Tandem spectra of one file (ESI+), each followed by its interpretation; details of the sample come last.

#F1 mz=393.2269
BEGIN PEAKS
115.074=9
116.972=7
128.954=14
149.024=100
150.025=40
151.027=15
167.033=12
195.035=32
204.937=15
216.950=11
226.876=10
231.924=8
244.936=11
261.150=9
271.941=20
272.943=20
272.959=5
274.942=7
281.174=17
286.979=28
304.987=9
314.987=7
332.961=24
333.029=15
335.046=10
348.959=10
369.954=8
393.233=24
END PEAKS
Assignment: Best ion formula, uncertain: C22H33O6+. Elutes at 4.4 min.

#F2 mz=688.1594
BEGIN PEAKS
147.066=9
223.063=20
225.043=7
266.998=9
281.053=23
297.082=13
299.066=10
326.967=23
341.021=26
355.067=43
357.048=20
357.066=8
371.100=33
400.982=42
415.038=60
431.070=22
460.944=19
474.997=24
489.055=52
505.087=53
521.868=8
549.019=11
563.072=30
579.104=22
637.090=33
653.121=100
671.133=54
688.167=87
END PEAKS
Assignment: Neutral losses: NH3 to 671.133, H2O + NH3 to 653.121. Elutes at 4.4 min.

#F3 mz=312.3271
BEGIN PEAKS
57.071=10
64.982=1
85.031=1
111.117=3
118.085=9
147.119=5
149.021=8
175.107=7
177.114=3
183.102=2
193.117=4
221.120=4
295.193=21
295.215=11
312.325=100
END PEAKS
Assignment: Best ion formula, uncertain: C20H42NO+. The call may need more than this one scan. Elutes at 4.5 min.

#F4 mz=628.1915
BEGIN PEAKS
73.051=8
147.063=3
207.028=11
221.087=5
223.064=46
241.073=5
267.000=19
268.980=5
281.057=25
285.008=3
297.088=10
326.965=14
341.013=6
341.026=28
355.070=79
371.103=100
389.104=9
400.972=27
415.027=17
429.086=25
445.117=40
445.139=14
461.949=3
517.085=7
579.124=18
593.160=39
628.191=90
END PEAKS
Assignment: Likely siloxane background ion. Elutes at 4.8 min.

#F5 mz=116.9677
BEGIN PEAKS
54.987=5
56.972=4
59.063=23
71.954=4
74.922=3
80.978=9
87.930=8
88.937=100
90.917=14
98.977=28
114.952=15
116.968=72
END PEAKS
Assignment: Likely inorganic or metal-containing ion. Elutes at 5.1 min.

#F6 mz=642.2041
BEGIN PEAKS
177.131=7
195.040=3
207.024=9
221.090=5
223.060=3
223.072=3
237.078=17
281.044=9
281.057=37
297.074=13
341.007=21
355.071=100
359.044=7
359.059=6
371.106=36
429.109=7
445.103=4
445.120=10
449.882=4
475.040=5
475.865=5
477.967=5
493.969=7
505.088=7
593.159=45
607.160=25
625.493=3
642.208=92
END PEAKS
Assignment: Likely siloxane background ion. This scan alone may not settle the call. Elutes at 5.4 min.

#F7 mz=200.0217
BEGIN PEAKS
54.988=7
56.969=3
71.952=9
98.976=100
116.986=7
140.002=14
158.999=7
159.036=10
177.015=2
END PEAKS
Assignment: Reads as calcium adduct ion (CaC6H10NO4+). Elutes at 5.4 min.

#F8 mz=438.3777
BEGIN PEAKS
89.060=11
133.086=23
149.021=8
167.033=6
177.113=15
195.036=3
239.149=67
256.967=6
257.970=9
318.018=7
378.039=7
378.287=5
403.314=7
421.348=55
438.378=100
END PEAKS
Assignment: Best ion formula, uncertain: C23H52NO6+. The call may need more than this one scan. Elutes at 5.4 min.
Candidates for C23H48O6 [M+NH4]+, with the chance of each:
  2-[2-[2-[2-(2-tridecoxyethoxy)ethoxy]ethoxy]ethoxy]ethanol, CCCCCCCCCCCCCOCCOCCOCCOCCOCCO, p=0.17
  not listed, p=0.83
Peaks:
  239.149 C10H23O6+
  438.378 C23H52NO6+ (precursor)

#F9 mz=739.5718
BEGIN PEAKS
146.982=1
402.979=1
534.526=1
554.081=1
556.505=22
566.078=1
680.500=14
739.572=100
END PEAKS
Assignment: C40H81N2NaO6P+; most likely C40H81N2O6P as [M+Na]+. No structure assigned. Elutes at 5.7 min.
Peaks:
  680.500 C37H72NNaO6P+ (C3H9N lost)
  739.572 C40H81N2NaO6P+ (precursor)

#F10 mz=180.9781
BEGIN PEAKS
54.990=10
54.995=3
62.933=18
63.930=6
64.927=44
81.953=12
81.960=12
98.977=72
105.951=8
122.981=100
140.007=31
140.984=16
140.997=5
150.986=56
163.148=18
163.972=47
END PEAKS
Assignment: Likely inorganic or metal-containing ion. Elutes at 5.9 min.

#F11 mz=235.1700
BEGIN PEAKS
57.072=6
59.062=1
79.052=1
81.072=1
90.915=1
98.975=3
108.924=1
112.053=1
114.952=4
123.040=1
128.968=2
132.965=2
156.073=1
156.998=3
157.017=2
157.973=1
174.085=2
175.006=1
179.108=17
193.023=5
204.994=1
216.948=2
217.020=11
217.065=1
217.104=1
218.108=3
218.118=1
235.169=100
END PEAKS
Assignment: Best ion formula, uncertain: C15H23O2+. The call may need more than this one scan. Elutes at 6.0 min.

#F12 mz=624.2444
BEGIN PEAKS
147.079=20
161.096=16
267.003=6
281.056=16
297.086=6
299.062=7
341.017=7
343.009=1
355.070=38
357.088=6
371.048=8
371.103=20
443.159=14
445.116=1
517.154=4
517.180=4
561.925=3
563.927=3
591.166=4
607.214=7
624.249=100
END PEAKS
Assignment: Likely siloxane background ion. Elutes at 6.1 min.

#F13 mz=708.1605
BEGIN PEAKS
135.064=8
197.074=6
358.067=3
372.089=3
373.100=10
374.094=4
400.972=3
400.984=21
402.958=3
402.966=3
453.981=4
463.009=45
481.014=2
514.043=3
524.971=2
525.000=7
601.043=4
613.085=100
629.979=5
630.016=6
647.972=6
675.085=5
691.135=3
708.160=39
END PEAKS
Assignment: Unknown. Elutes at 6.1 min.

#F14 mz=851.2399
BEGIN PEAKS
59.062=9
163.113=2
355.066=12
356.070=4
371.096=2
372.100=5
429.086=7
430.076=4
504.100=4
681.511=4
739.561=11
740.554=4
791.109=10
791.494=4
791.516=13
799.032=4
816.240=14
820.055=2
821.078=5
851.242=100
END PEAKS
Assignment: Low-mass fragments fit 163.113 C11H15O+, 59.062 C2H7N2+. Elutes at 6.1 min.

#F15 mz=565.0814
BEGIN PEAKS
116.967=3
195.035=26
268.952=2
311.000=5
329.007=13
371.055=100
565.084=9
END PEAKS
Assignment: Ranked ion formulas (unconfirmed): C16H27N2O16P2+, score 0.24. Elutes at 6.5 min.

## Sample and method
Sample metadata: run type: standard; material: lipid standards; method: positive ion mode
Project: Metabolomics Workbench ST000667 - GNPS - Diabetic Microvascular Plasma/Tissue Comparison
